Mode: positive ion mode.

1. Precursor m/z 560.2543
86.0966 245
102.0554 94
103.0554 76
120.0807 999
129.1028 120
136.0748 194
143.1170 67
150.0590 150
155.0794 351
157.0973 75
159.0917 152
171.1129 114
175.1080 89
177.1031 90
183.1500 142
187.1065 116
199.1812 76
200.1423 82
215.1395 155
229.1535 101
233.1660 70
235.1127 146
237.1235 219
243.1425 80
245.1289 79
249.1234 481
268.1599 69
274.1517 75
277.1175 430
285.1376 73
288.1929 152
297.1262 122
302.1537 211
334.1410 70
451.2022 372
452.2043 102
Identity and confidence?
Tentative composition C25H39N5NaO6S+. Another ion of the same compound would help confirm this. Estimated probability 0.61. Eluted at 3.6 min.
Assigned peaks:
- 86.0966 = C5H12N+
- 102.0554 = C4H8NO2+
- 136.0748 = C8H10NO+
- 143.1170 = C7H15N2O+
- 150.0590 = C5H12NO2S+
- 155.0794 = C5H12N2NaO2+
- 157.0973 = C7H13N2O2+
- 159.0917 = C10H11N2+
- 171.1129 = C8H15N2O2+
- 175.1080 = C7H15N2O3+
- 177.1031 = C10H13N2O+
- 183.1500 = C10H19N2O+
- 199.1812 = C11H23N2O+
- 215.1395 = C10H19N2O3+
- 235.1127 = C12H20NaOS+
- 237.1235 = C12H17N2O3+
- 243.1425 = C8H20N4NaO3+
- 249.1234 = C13H17N2O3+
- 268.1599 = C12H22N5S+
- 277.1175 = C14H17N2O4+

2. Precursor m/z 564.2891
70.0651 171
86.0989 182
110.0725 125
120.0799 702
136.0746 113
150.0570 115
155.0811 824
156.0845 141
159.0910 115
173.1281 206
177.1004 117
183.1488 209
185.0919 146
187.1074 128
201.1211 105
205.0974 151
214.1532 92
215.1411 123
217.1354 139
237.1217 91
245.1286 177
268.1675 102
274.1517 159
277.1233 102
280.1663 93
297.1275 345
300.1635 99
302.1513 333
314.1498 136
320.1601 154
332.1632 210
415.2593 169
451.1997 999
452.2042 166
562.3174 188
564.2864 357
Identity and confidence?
Fragments with one fitting formula: 159.0910 C10H11N2+, 70.0651 C4H8N+. Often a marker: 70.0651 (proline immonium); isomers are possible. Eluted at 3.7 min.

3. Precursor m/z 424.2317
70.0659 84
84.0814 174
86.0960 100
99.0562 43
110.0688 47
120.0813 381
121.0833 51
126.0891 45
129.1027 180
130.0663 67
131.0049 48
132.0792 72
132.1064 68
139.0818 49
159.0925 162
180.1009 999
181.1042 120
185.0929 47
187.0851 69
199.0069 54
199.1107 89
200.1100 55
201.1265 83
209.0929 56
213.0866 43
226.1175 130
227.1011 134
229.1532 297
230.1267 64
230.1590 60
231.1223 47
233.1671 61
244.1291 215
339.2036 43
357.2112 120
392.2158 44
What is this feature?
Fragments with one fitting formula: 86.0960 C5H12N+, 84.0814 C5H10N+. Often a marker: 84.0814 (lysine or pipecolate immonium); isomers are possible. Eluted at 3.7 min.

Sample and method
Organism: Mus musculus
Acquired on: impact
Preparation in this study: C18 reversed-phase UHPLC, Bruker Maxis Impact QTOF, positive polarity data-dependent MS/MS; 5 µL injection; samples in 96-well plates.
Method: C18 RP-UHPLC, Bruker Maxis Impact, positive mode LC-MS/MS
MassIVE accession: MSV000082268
